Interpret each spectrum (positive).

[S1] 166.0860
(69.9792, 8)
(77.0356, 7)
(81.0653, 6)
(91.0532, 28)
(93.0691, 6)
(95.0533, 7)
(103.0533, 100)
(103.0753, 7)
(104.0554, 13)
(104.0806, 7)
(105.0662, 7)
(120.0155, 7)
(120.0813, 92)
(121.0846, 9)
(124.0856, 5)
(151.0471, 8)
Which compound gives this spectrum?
Likely Phenylalanine, NC(Cc1ccccc1)C(=O)O (C9H11NO2, [M+H]+). A better scan would help confirm this. Confidence 0.85. RT = 0.6 min.
Chance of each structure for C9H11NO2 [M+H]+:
  Phenylalanine, NC(Cc1ccccc1)C(=O)O 85%
  none of these 15%
Fragment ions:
  m/z 120.0813 C8H10N+ phenylalanine immonium
  m/z 103.0533 C8H7+ (CH5NO2 lost)
  m/z 93.0691 C7H9+ (C2H3NO2 lost)

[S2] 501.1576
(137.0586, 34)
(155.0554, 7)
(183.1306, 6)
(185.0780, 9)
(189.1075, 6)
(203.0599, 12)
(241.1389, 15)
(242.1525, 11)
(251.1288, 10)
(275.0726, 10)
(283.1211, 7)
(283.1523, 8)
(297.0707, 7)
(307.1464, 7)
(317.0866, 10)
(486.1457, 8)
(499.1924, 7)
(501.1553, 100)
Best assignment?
Best ion formula, uncertain: C20H30NaO13+. A better scan would help confirm this. RT = 2.1 min

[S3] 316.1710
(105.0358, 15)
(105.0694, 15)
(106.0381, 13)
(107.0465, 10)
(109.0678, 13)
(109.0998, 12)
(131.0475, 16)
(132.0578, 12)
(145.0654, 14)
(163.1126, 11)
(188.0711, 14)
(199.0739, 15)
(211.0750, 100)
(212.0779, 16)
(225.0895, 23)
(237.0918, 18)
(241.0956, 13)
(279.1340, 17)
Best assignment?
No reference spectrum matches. Formula: undetermined. By mass alone: 163.1126 C11H15O+, 105.0694 C8H9+. RT = 2.7 min

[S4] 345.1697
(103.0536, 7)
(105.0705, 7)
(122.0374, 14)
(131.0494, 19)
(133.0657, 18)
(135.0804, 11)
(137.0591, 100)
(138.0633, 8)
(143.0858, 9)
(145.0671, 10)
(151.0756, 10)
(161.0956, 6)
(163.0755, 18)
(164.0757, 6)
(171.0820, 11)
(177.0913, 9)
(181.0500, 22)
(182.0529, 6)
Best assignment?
Likely formula C20H24O5 ([M+H]+, ion C20H25O5+). Confidence 0.73. RT = 2.9 min.
Chance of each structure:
  3,4-Divanillyltetrahydrofuran, COc1cc(CC2COCC2Cc2ccc(O)c(OC)c2)ccc1O as [M+H]+ 41%
  Secoisolariciresinol, COc1cc(CC(CO)C(CO)Cc2ccc(O)c(OC)c2)ccc1O as [M+H-H2O]+ 15%
  C=C(Cc1ccc(O)c(OC)c1)C(CO)Cc1ccc(O)c(OC)c1 as [M+H]+ 5%
  CC=Cc1cc(OC)c(O)c(C(CO)Cc2ccc(O)c(OC)c2)c1 as [M+H]+ 3%
  none of these 36%
Fragment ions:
  m/z 181.0500 C9H9O4+
  m/z 177.0913 C11H13O2+
  m/z 161.0956 C11H13O+
  m/z 151.0756 C9H11O2+
  m/z 143.0858 C11H11+
  m/z 137.0591 C8H9O2+
  m/z 135.0804 C9H11O+
  m/z 133.0657 C9H9O+
  m/z 131.0494 C9H7O+
  m/z 105.0705 C8H9+
  m/z 103.0536 C8H7+

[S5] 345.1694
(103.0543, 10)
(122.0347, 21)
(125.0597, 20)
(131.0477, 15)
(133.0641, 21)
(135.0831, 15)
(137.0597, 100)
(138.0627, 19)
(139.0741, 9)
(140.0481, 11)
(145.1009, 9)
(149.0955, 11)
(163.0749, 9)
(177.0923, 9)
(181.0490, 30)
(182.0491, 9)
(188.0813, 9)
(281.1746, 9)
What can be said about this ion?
Likely formula C20H24O5 ([M+H]+, ion C20H25O5+). Confidence 0.82. RT = 3.3 min.
Chance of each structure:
  3,4-Divanillyltetrahydrofuran, COc1cc(CC2COCC2Cc2ccc(O)c(OC)c2)ccc1O as [M+H]+ 7%
  Secoisolariciresinol, COc1cc(CC(CO)C(CO)Cc2ccc(O)c(OC)c2)ccc1O as [M+H-H2O]+ 7%
  COc1cc(CC2(Cc3ccc(O)c(OC)c3)CCCO2)ccc1O as [M+H]+ 4%
  C=CCC1CC2(C(C)Cc3ccc(OC)c(O)c3)OCOC2=CC1=O as [M+H]+ 4%
  none of these 78%
Fragment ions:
  m/z 181.0490 C9H9O4+
  m/z 149.0955 C10H13O+
  m/z 145.1009 C11H13+
  m/z 137.0597 C8H9O2+
  m/z 133.0641 C9H9O+
  m/z 125.0597 C7H9O2+
  m/z 103.0543 C8H7+

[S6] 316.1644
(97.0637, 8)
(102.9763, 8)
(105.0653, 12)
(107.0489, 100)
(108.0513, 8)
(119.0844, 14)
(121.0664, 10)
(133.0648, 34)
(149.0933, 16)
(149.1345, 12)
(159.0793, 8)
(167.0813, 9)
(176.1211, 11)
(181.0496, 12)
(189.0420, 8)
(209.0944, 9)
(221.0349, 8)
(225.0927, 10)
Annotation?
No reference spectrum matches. Formula: undetermined. By mass alone: 105.0653 C3H9N2O2+. RT = 3.3 min

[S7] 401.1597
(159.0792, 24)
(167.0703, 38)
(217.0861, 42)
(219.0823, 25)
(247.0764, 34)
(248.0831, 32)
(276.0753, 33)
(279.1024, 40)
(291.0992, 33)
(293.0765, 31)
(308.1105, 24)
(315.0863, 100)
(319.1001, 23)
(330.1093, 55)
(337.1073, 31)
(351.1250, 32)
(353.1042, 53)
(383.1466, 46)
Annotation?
The ion is C22H25O7+. Confidence 1.00. RT = 3.6 min.
Chance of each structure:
  syringaresinol, COc1cc(C2OCC3C(c4cc(OC)c(O)c(OC)c4)OCC23)cc(OC)c1O as [M+H-H2O]+ 30%
  Gomisin R, COc1c2c(cc3c1-c1c(cc4c(c1OC)OCO4)C(O)C(C)C(C)C3)OCO2 as [M+H]+ 4%
  COc1cc2c(c(OC)c1OC)-c1c(cc3c(c1O)OCO3)CC1COC2C1C as [M+H]+ (in silico) 4%
  none of these 62%
Fragment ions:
  m/z 383.1466 C22H23O6+ (H2O lost)
  m/z 353.1042 C20H17O6+ (C2H8O lost)
  m/z 351.1250 C21H19O5+ (CH6O2 lost)
  m/z 337.1073 C20H17O5+ (C2H8O2 lost)
  m/z 330.1093 C18H18O6+•
  m/z 315.0863 C17H15O6+ (C5H10O lost)
  m/z 279.1024 C18H15O3+
  m/z 248.0831 C17H12O2+•
  m/z 217.0861 C13H13O3+
  m/z 167.0703 C9H11O3+

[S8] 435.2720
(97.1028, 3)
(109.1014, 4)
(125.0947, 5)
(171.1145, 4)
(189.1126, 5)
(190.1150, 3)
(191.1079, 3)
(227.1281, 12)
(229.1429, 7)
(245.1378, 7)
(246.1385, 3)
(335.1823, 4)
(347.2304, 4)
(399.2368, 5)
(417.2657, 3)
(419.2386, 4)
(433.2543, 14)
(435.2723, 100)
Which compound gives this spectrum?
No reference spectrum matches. Formula: undetermined. By mass alone: 109.1014 C8H13+. RT = 4.6 min

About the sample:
Sample origin: Homo sapiens
MS platform: maXis
Preparation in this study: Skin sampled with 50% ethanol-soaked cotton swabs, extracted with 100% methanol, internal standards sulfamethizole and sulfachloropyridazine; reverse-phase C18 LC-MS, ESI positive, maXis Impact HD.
Study design: Skin swab metabolomics from transplant recipients on immunosuppressant therapy. Swabs were taken from face, hand and axilla at two visits (clinic ). The design supports comparing body sites within the same subjects.
Extract: methanol 100%
Treatment: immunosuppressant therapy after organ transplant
Material: face skin swab
Side: Left
Method: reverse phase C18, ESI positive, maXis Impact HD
Time: lab visit
Clinical group: transplant recipients, chronic illness
Study: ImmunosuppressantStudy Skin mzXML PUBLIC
